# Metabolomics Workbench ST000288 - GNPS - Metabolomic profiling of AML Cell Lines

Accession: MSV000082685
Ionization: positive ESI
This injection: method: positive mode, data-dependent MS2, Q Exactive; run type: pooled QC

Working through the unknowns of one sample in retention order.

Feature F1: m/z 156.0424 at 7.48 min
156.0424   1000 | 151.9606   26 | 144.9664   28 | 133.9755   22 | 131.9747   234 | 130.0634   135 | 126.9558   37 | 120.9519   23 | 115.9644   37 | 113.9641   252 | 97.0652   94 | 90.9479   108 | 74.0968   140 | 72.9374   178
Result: No confident formula. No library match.

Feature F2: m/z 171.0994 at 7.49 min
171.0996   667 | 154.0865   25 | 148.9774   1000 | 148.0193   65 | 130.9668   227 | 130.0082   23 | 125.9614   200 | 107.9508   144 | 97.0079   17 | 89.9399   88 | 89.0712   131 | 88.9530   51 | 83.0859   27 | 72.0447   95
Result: Composition C7H16NaO3+; not identified further. This ion alone may not settle the call. Some main peaks are unassigned, so the spectrum may be mixed.

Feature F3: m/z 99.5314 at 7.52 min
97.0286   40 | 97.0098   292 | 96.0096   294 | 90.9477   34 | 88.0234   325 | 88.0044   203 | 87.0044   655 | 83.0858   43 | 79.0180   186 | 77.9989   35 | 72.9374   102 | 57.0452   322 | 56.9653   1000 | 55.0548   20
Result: No confident formula. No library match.

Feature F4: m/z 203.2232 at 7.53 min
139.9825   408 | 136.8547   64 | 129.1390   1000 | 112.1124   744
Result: Ion C10H27N4+, likely [M+H]+ of C10H26N4; structure open. Some main peaks are unassigned, so the spectrum may be mixed.

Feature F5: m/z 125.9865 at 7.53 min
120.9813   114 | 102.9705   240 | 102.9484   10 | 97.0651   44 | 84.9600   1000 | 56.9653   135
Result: Reads as calcium adduct ion (CaC3H4NO2+). Confidence 0.65.

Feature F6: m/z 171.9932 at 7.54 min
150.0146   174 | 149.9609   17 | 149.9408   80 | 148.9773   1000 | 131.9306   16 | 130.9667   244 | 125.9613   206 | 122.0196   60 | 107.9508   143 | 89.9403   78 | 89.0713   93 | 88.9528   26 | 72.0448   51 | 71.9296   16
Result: Reads as inorganic or metal-containing ion. Confidence 0.80.

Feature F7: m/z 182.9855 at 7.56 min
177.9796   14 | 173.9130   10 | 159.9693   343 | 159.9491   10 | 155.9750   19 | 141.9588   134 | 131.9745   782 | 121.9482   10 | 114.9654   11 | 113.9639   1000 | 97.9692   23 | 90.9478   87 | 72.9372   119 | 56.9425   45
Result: Reads as inorganic or metal-containing ion. Confidence 0.80.

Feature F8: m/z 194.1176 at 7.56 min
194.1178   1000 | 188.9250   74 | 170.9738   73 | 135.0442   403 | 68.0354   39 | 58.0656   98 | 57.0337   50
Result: [M]+ of C11H16NO2; best candidate, uncertain: (4-carboxyphenyl)methyl-trimethylazanium, C[N+](C)(C)Cc1ccc(C(=O)O)cc1. Confidence 0.54.
Possible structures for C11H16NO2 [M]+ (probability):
  (4-carboxyphenyl)methyl-trimethylazanium, C[N+](C)(C)Cc1ccc(C(=O)O)cc1 54%
  (3-carboxyphenyl)methyl-trimethylazanium, C[N+](C)(C)Cc1cccc(C(=O)O)c1 6%
  not listed 40%
Peak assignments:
  194.1178 precursor
  135.0442 C8H7O2+ (C3H9N lost)
  58.0656 C3H8N+ (C8H8O2 lost)
  57.0337 C3H5O+ (C8H11NO lost)

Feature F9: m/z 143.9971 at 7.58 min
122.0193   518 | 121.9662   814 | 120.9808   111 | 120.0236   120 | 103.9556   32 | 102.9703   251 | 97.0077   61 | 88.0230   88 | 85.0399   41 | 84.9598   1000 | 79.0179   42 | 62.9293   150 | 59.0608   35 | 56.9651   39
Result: Reads as inorganic or metal-containing ion. Confidence 0.80.

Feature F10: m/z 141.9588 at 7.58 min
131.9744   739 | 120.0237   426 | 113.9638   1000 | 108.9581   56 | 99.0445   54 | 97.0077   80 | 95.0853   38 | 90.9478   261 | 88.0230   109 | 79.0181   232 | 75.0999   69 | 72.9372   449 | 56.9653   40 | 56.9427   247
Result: Reads as inorganic or metal-containing ion. Confidence 0.80.

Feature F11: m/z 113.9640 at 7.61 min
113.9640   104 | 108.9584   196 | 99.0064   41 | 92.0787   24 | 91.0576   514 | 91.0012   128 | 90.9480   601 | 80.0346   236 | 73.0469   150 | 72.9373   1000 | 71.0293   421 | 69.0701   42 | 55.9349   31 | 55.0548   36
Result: Reads as iron adduct ion (FeC2H4NO+). Confidence 0.97.

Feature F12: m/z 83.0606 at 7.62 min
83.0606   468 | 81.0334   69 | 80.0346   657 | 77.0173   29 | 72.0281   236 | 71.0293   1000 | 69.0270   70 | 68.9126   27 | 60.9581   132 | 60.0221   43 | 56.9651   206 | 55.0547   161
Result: Ion C4H7N2+, likely [M+H]+ of C4H6N2; structure open. Some main peaks are unassigned, so the spectrum may be mixed.

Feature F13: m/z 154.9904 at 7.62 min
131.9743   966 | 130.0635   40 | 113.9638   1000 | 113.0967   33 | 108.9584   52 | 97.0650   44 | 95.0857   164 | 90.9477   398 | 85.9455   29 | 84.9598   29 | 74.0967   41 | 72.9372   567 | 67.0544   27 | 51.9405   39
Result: Reads as inorganic or metal-containing ion. Confidence 0.80.

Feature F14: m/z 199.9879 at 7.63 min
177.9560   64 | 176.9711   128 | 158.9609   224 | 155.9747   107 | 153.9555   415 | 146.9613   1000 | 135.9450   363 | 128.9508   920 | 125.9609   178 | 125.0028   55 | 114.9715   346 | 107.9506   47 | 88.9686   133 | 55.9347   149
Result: Reads as inorganic or metal-containing ion. Confidence 0.80.

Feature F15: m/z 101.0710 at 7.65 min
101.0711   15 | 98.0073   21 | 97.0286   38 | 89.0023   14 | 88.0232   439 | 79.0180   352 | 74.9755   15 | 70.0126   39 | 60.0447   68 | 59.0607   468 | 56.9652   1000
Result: Tentative composition C4H9N2O+. This ion alone may not settle the call. Some main peaks are unassigned, so the spectrum may be mixed.

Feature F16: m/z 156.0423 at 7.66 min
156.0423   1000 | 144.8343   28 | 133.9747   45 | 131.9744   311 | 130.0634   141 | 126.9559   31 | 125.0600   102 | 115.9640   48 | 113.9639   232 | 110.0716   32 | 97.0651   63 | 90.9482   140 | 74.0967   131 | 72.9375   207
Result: No confident formula. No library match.

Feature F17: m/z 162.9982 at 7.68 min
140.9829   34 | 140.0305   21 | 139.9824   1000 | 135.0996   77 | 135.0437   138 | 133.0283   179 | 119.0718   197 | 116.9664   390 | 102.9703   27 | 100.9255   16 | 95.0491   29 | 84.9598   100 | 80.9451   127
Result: Reads as inorganic or metal-containing ion. Confidence 0.80.

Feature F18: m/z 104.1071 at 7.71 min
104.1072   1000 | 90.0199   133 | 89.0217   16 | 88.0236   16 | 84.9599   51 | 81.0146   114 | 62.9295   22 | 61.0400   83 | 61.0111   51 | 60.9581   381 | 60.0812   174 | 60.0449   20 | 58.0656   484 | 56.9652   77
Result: Ion C5H14NO+, likely [M]+ of C5H14NO; structure open.

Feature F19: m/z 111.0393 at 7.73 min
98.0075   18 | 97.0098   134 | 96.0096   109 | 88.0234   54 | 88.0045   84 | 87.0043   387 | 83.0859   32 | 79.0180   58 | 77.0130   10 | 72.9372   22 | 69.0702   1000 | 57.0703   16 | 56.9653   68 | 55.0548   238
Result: No confident formula. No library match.

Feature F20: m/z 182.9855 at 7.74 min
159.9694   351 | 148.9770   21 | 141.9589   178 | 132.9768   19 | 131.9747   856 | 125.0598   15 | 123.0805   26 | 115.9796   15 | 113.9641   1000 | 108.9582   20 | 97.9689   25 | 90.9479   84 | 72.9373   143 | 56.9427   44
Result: Reads as inorganic or metal-containing ion. Confidence 0.80.

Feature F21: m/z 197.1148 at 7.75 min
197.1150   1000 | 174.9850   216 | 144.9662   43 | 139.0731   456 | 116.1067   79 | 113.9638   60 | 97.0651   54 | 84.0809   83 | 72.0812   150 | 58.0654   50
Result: No confident formula. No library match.

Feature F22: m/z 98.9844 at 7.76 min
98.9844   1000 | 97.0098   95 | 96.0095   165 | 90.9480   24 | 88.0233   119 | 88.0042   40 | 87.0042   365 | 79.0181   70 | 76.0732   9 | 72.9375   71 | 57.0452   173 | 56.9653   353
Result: Tentative composition C2H4KO2+. The call may need more than this one scan.

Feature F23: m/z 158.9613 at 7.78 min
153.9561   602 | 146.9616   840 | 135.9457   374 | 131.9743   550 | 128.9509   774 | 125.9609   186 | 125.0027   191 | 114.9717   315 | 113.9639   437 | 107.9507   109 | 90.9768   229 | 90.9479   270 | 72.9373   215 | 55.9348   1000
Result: Reads as inorganic or metal-containing ion. Confidence 0.80.

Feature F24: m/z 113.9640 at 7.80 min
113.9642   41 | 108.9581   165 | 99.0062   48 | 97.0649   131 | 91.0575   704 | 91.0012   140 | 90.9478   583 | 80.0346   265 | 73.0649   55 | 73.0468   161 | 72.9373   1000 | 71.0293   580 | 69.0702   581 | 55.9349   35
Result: Reads as iron adduct ion (FeC2H4NO+). This scan alone may not settle the call. Confidence 0.95.

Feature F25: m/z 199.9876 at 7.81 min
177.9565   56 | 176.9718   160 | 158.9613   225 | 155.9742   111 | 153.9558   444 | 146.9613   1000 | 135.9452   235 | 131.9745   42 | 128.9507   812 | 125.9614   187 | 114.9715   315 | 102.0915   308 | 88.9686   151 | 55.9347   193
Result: Reads as inorganic or metal-containing ion. Confidence 0.80.

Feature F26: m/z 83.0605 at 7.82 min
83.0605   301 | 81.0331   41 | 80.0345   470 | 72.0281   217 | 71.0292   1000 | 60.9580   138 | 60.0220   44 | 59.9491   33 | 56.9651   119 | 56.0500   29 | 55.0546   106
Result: Ion C4H7N2+, likely [M+H]+ of C4H6N2; structure open. Some main peaks are unassigned, so the spectrum may be mixed.

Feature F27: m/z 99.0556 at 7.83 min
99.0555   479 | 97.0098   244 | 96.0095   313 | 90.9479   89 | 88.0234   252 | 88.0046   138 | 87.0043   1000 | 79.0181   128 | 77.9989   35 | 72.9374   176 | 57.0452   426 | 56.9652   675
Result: Precursor loses C2H2O to 57.0452. No confident formula. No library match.

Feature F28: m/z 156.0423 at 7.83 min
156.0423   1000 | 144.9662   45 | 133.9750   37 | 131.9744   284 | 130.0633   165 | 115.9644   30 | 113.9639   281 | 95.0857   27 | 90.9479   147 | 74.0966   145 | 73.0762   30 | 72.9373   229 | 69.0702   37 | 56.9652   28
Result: No confident formula. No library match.

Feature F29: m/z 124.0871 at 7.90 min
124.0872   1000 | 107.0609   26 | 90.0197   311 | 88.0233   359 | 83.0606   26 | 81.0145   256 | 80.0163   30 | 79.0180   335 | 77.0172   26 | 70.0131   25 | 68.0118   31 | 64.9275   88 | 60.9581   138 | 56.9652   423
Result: Tentative composition C6H10N3+. This ion alone may not settle the call. Some main peaks are unassigned, so the spectrum may be mixed.
